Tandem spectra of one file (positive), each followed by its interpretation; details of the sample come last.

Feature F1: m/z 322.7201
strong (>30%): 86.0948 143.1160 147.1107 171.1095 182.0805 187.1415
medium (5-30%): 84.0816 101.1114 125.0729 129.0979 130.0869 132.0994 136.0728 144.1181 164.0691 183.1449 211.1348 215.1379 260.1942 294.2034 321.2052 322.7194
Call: Fragments with one fitting formula: 86.0948 C5H12N+. RT = 2.8 min

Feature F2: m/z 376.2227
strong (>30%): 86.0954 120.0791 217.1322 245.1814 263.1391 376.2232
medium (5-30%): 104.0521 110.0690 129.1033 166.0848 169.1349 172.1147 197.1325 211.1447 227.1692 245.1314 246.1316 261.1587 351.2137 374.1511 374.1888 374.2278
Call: Fragments with one fitting formula: 120.0791 C8H10N+, 86.0954 C5H12N+. Formula candidates: C18H35NO5P+ (score 0.20, explains 57%). RT = 2.9 min

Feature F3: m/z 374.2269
strong (>30%): 86.0957 [C5H12N+] 136.0735 [C8H10NO+] 374.2239 [precursor]
medium (5-30%): 84.0802 [C5H10N+] 119.0504 129.1017 [C6H13N2O+] 130.0502 132.0992 143.1160 [C7H15N2O+] 147.1110 [C6H15N2O2+] 157.1326 [C8H17N2O+] 171.1094 187.1438 199.1791 [C11H23N2O+ (loss of C6H9NO5)] 203.1362 [C9H19N2O3+ (loss of C8H13NO3)] 215.1390 227.1729 [C12H23N2O2+ (loss of C5H9NO4)] 242.1430 243.1306 [C11H19N2O4+ (loss of C6H13NO2)] 245.1827 [C12H25N2O3+ (loss of C5H7NO3)] 265.1141 372.1664
Call: C17H32N3O6+; most likely C17H31N3O6 as [M+H]+. No structure assigned. RT = 2.8 min.
Ranked candidates for C17H31N3O6 [M+H]+: CC(=O)NC(CO)C(=O)NC(CC(C)C)C(=O)NC(C(=O)O)C(C)(C)C (0.09) | Leu-Leu-Glu, CC(C)CC(N)C(=O)NC(CC(C)C)C(=O)NC(CCC(=O)O)C(=O)O (0.07) | CCCCC(NC(=O)C(CC(C)C)NC(=O)CCC(N)C(=O)O)C(=O)O (0.05) | something else (0.79)

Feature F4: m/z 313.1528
strong (>30%): 120.0802 [C8H10N+ (loss of C10H11NO3)]
medium (5-30%): 84.0827 86.0959 [C5H12N+] 121.0827 132.0999 [C6H14NO2+ (loss of C12H7NO)] 156.0761 265.2462 311.1707 313.1509 [precursor]
weak (<5%): 84.0470 111.0815 136.0712 175.1222 [C11H15N2+ (loss of C7H6O3)] 179.1493 233.1392 250.0785 263.0144 267.1061 269.1799 287.7836 301.1736 311.2926
Call: [M+H]+ of C18H20N2O3; a weak lead is Phe-Phe, NC(Cc1ccccc1)C(=O)NC(Cc1ccccc1)C(=O)O or something close to it. RT = 2.8 min.
Ranked candidates for C18H20N2O3 [M+H]+: Phe-Phe, NC(Cc1ccccc1)C(=O)NC(Cc1ccccc1)C(=O)O (0.58) | something else (0.42)

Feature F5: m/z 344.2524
strong (>30%): 86.0956 [C5H12N+] 185.1626 [C10H21N2O+ (loss of C7H13NO3)] 213.1578 [C11H21N2O2+ (loss of C6H13NO2)] 227.1730 [C12H23N2O2+ (loss of C5H11NO2)] 344.2508 [precursor]
medium (5-30%): 87.0978 120.0770 132.0979 186.1675 199.1440 199.1801 [C11H23N2O+ (loss of C6H11NO3)] 211.1402 214.1613 215.1354 228.1799 231.1663 245.1849 [C12H25N2O3+ (loss of C5H9NO)] 325.0981 342.2341
weak (<5%): 156.0725 246.1818 [C16H24NO+ (loss of CH10N2O3)] 263.1422
Call: [M+H]+ of C17H33N3O4; a weak lead is Ile-Val-Leu, CCC(C)C(N)C(=O)NC(C(=O)NC(CC(C)C)C(=O)O)C(C)C or something close to it. RT = 2.8 min

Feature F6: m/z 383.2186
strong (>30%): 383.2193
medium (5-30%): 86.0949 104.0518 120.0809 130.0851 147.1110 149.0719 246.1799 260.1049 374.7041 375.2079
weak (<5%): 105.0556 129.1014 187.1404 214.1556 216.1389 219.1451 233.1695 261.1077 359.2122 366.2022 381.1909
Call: Fragments with one fitting formula: 147.1110 C6H15N2O2+, 86.0949 C5H12N+. RT = 2.8 min

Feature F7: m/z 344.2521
strong (>30%): 86.0956 [C5H12N+] 156.0749 [C6H10N3O2+ (loss of C11H24O2)] 185.1615 213.1578 [C11H21N2O2+ (loss of C6H13NO2)] 227.1730 [C12H23N2O2+ (loss of C5H11NO2)] 344.2545 [precursor]
medium (5-30%): 118.0906 120.0807 [C8H10N+] 121.0993 [C9H13+] 129.1026 130.0689 167.1497 187.1449 191.0870 199.1781 [C11H23N2O+ (loss of C6H11NO3)] 204.1266 225.1197 231.1665 235.1173 239.1201 325.1305 327.2464
Call: C17H34N3O4+; most likely C17H33N3O4 as [M+H]+. No structure assigned. This scan alone may not settle the call. RT = 2.9 min.
Ranked candidates for C17H33N3O4 [M+H]+: Ile-Val-Ile, CCC(C)C(N)C(=O)NC(C(=O)NC(C(=O)O)C(C)CC)C(C)C (0.15) | Leu-Val-Ile, CCC(C)C(NC(=O)C(NC(=O)C(N)CC(C)C)C(C)C)C(=O)O (0.06) | Leu-Val-Leu, CC(C)CC(N)C(=O)NC(C(=O)NC(CC(C)C)C(=O)O)C(C)C (0.04) | Val-Ile-Ile, CCC(C)C(NC(=O)C(NC(=O)C(N)C(C)C)C(C)CC)C(=O)O (0.04) | Ile-Val-Leu, CCC(C)C(N)C(=O)NC(C(=O)NC(CC(C)C)C(=O)O)C(C)C (0.04) | something else (0.67)

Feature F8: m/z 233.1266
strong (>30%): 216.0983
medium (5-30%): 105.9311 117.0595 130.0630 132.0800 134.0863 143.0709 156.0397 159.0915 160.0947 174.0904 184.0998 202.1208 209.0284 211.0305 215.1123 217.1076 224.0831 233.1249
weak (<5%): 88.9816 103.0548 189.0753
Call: Ion formula C13H17N2O2+; adduct and structure open. This scan alone may not settle the call. RT = 2.9 min

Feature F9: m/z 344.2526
strong (>30%): 86.0957 [C5H12N+] 213.1572 [C11H21N2O2+ (loss of C6H13NO2)] 229.1524 [C11H21N2O3+ (loss of C6H13NO)] 342.2360
medium (5-30%): 120.0803 [C8H10N+] 129.1021 [C6H13N2O+] 132.0998 [C6H14NO2+] 185.1633 [C10H21N2O+ (loss of C7H13NO3)] 187.1452 [C14H19+ (loss of C3H15N3O4)] 199.1777 [C11H23N2O+ (loss of C6H11NO3)] 211.1418 [C11H19N2O2+ (loss of C6H15NO2)] 215.1393 227.1714 228.1767 230.1521 [C15H20NO+ (loss of C2H14N2O3)] 231.1685 [C11H23N2O3+ (loss of C6H11NO)] 233.1462 [C10H21N2O4+ (loss of C7H13N)] 344.2516 [precursor]
weak (<5%): 133.0577 183.1434 245.1718 [C13H25O4+ (loss of C4H9N3)] 300.1588
Call: C17H34N3O4+; most likely C17H33N3O4 as [M+H]+. No structure assigned. RT = 2.8 min

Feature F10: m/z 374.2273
strong (>30%): 86.0960 [C5H12N+] 136.0747 [C8H10NO+] 203.1387 [C9H19N2O3+ (loss of C8H13NO3)] 227.1723 [C12H23N2O2+ (loss of C5H9NO4)] 243.1328 [C11H19N2O4+ (loss of C6H13NO2)] 245.1890 374.2276 [precursor]
medium (5-30%): 84.0441 [C4H6NO+] 84.0811 [C5H10N+] 110.0683 120.0797 [C8H10N+] 130.0854 [C6H12NO2+] 143.1162 [C7H15N2O+] 157.1340 171.1110 [C8H15N2O2+] 199.1781 [C11H23N2O+ (loss of C6H9NO5)] 201.1266 [C14H17O+ (loss of C3H15N3O5)] 215.1389 242.1482 [C11H20N3O3+ (loss of C6H12O3)] 263.1401 265.1100 372.2210
Call: Tentative composition C17H32N3O6+. RT = 2.8 min.
Ranked candidates for C17H31N3O6 [M+H]+: CC(C)CC(NC(=O)C(CC(C)C)NC(=O)CCC(N)C(=O)O)C(=O)O (0.07) | Leu-Leu-Glu, CC(C)CC(N)C(=O)NC(CC(C)C)C(=O)NC(CCC(=O)O)C(=O)O (0.05) | Glu-Leu-Ile, CCC(C)C(NC(=O)C(CC(C)C)NC(=O)C(N)CCC(=O)O)C(=O)O (0.04) | CCCCC(NC(=O)C(CC(C)C)NC(=O)CCC(N)C(=O)O)C(=O)O (0.04) | something else (0.80)

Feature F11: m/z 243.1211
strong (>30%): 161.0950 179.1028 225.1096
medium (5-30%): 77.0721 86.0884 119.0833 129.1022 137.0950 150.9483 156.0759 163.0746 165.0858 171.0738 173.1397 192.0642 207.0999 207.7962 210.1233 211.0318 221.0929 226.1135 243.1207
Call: Precursor loses H2O to 225.1096, 2 H2O to 207.0999. RT = 2.7 min

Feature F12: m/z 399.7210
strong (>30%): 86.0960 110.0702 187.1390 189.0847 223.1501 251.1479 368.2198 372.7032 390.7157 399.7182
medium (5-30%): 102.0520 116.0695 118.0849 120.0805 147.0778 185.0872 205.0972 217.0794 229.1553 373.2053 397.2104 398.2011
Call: Fragments with one fitting formula: 120.0805 C8H10N+, 118.0849 C5H12NO2+, 116.0695 C5H10NO2+, 86.0960 C5H12N+. RT = 2.8 min

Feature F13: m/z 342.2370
strong (>30%): 86.0955 [C5H12N+] 213.1567 [C11H21N2O2+ (loss of C6H11NO2)] 229.1521 [C11H21N2O3+ (loss of C6H11NO)] 342.2365 [precursor]
medium (5-30%): 120.0813 129.1016 [C6H13N2O+] 183.1471 [C10H19N2O+ (loss of C7H13NO3)] 185.1625 [C10H21N2O+ (loss of C7H11NO3)] 211.1433 [C11H19N2O2+ (loss of C6H13NO2)] 227.1734 [C12H23N2O2+ (loss of C5H9NO2)] 230.1529 245.1875 [C15H23N3+•]
weak (<5%): 132.1022 199.1847 213.1204 [C10H17N2O3+ (loss of C7H15NO)] 225.0576 231.1025 231.1545 337.1216 340.1453 340.1877 340.2169
Call: [M+H]+ of C17H31N3O4; a weak lead is diprotin A, CCC(C)C(N)C(=O)N1CCCC1C(=O)NC(C(=O)O)C(C)CC or something close to it. RT = 2.7 min.
Ranked candidates for C17H31N3O4 [M+H]+: diprotin A, CCC(C)C(N)C(=O)N1CCCC1C(=O)NC(C(=O)O)C(C)CC (0.15) | something else (0.85)

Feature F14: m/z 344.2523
strong (>30%): 86.0961 [C5H12N+] 185.1627 [C10H21N2O+ (loss of C7H13NO3)] 213.1572 [C11H21N2O2+ (loss of C6H13NO2)] 344.2521 [precursor]
medium (5-30%): 186.1665 214.1606 229.1529 [C11H21N2O3+ (loss of C6H13NO)] 231.1678 [C11H23N2O3+ (loss of C6H11NO)] 245.1849 [C12H25N2O3+ (loss of C5H9NO)] 342.2353
weak (<5%): 84.0787 87.0993 104.0505 129.1009 132.1000 157.1688 199.1795 [C11H23N2O+ (loss of C6H11NO3)] 211.1416 326.2353 337.1761 342.1497 342.7053
Call: [M+H]+ of C17H33N3O4; a weak lead is Ile-Val-Leu, CCC(C)C(N)C(=O)NC(C(=O)NC(CC(C)C)C(=O)O)C(C)C or something close to it. RT = 2.8 min

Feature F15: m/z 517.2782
strong (>30%): 86.0961 [C5H12N+] 173.1255 203.0997 258.1218 [C14H16N3O2+] 517.2799
medium (5-30%): 120.0807 [C8H10N+] 143.1159 [C7H15N2O+] 147.1104 157.1320 [C8H17N2O+] 159.0915 187.0851 [C11H11N2O+] 187.1071 [C8H15N2O3+] 201.1234 [C12H15N3+•] 229.1197 [C15H17O2+] 230.1256 316.1823 329.1605 [C22H21N2O+ (loss of C3H16N4O5)] 399.2236 428.2288 514.2881 514.7762 515.2764
Call: C25H37N6O6+; most likely C25H36N6O6 as [M+H]+. No structure assigned. This scan alone may not settle the call. RT = 2.8 min

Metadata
Species: Mus musculus
Mass spectrometer: maXis
Preparation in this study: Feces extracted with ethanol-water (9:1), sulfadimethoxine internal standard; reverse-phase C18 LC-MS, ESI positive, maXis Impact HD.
Time: 6 months
Treatment: normal chow diet
Strain: C57Bl/6
Antibiotics: none
Extract: ethanol-water (9:1)
Genotype: wild type
Method: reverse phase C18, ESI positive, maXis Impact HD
Material: feces
Data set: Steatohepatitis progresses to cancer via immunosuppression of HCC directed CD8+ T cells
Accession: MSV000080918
